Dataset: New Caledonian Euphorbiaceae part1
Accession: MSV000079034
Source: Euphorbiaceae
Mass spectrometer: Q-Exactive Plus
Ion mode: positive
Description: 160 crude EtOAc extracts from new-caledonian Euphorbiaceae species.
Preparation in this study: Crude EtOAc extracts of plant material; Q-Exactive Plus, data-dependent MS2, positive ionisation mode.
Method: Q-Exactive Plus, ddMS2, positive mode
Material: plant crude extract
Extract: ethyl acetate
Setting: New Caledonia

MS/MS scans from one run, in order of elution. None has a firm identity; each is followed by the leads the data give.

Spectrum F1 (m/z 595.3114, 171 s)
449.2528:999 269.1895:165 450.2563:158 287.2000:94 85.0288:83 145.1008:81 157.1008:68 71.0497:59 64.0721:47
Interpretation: By mass alone: 157.1008 C12H13+, 145.1008 C11H13+, 85.0288 C4H5O2+, 71.0497 C4H7O+. No confident formula. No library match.

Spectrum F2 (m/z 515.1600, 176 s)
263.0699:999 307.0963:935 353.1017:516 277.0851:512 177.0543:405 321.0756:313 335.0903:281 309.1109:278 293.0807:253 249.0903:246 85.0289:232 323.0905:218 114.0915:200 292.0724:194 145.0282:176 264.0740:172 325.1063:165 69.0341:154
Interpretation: By mass alone: 114.0915 C6H12NO+, 85.0289 C4H5O2+, 69.0341 C4H5O+. No confident formula. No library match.

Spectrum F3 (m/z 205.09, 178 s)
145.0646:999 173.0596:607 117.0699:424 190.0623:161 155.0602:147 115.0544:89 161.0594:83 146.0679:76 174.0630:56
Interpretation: Likely calcium adduct ion: CaC11H17O+. (p = 0.55)
